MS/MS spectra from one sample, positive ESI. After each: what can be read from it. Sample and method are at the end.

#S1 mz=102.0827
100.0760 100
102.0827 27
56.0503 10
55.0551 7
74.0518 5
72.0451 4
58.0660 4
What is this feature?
Unknown. The spectrum may be mixed. Elutes at 772 s. Collision energy 30.

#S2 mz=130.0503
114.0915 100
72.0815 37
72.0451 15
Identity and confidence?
Best ion formula, uncertain: C5H8NO3+. Possibly formed in the source. Some main peaks are unassigned, so the spectrum may be mixed. Elutes at 770 s. Collision energy 30.

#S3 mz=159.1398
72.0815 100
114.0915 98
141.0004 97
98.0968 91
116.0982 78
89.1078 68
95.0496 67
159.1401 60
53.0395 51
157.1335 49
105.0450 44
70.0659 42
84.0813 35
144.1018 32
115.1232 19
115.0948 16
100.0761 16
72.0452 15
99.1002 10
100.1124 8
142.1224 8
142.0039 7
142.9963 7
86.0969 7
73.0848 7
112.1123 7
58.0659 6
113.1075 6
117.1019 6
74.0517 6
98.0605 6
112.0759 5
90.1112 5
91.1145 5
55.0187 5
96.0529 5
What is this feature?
Unknown. Elutes at 769 s. Collision energy 30.

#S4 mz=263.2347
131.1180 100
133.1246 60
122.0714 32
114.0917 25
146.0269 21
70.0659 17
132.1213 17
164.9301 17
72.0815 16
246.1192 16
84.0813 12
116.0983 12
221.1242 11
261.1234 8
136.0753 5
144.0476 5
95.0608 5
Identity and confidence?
By mass alone: 72.0815 C4H10N+. Elutes at 774 s. Collision energy 30.

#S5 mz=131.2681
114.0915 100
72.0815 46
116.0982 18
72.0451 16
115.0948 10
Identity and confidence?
No annotation. The spectrum may be mixed. Elutes at 769 s. Collision energy 30.

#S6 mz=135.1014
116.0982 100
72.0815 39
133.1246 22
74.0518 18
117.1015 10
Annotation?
Ion C6H15O3+, likely [M+H]+ of C6H14O3; structure open. Some main peaks are unassigned, so the spectrum may be mixed. The spectrum may be mixed. Elutes at 774 s. Collision energy 30.

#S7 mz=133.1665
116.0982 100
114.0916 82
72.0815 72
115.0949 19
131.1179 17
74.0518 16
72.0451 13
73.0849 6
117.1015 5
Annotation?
Unassigned. The spectrum may be mixed. Elutes at 773 s. Collision energy 30.

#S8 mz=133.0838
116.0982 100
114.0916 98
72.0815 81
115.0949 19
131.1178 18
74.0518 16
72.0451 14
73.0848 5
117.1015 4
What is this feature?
By mass alone: 72.0451 C3H6NO+. The spectrum may be mixed. Elutes at 774 s. Collision energy 30.

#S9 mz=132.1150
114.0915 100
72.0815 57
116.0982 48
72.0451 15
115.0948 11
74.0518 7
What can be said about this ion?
By mass alone: 72.0815 C4H10N+, 72.0451 C3H6NO+. The spectrum may be mixed. Elutes at 775 s. Collision energy 30.

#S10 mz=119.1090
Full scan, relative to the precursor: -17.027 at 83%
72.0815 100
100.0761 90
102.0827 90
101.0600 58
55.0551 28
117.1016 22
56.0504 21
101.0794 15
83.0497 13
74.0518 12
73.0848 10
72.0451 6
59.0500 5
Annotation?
Composition C5H13N2O+; not identified further. The selected precursor is its M+2 isotope peak. Confidence 0.97. Elutes at 771 s. Collision energy 30.

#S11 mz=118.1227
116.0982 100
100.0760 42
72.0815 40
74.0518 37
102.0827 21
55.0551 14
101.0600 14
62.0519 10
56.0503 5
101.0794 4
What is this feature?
Ion C6H16NO+, likely [M+H]+ of C6H15NO; structure open. Some main peaks are unassigned, so the spectrum may be mixed. The spectrum may be mixed. Elutes at 771 s. Collision energy 30.

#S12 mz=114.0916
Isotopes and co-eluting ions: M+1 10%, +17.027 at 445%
114.0915 100 C6H12NO+ (precursor)
72.0451 33 C3H6NO+ loss of C3H6
72.0815 21 C4H10N+ loss of C2H2O
60.0452 9 C2H6NO+ loss of C4H6
55.0551 8 C4H7+ loss of C2H5NO
73.0484 2
74.0517 1
Which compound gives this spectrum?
Ion C6H12NO+, likely [M+H]+ of C6H11NO; structure open. Confidence 0.84. Elutes at 771 s. Collision energy 30.
Structure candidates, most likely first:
N-acetylpyrrolidine, CC(=O)N1CCCC1 as [M+H]+ (0.06)
N-(4-hydroxybutyl)acetamide, CC(=O)NCCCCO as [M+H-H2O]+ (0.04)
other (0.90)

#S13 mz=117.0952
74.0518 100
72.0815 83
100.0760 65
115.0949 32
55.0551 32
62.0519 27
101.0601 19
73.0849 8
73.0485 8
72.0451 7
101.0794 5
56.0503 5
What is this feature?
Unassigned. The spectrum may be mixed. Elutes at 774 s. Collision energy 30.

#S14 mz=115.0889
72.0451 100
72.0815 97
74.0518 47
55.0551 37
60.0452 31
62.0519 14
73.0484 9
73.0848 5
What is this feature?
By mass alone: 72.0815 C4H10N+, 72.0451 C3H6NO+, 60.0452 C2H6NO+, 55.0551 C4H7+. The spectrum may be mixed. Elutes at 772 s. Collision energy 30.

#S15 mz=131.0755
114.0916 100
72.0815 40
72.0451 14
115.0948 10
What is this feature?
By mass alone: 72.0815 C4H10N+. The spectrum may be mixed. Elutes at 770 s. Collision energy 30.

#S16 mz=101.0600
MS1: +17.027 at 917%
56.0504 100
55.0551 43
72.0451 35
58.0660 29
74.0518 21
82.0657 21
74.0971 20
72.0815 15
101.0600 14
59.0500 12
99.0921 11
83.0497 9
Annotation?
Ion C5H9O2+, likely [M+H]+ of C5H8O2; structure open. Elutes at 769 s. Collision energy 30.

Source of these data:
Sample origin: Mus musculus gut microbiota
Acquired on: Thermo Q Exactive Orbitrap
Time: 24 h
Material: culture medium of fecal microbiota
Treatment: 13C-cellulose
Method: HILIC positive mode
Dose: 4 g/L
Sample: chromatography: HILIC; SeQuant ZIC-HILIC (150 x 2.1mm, 5um)
Data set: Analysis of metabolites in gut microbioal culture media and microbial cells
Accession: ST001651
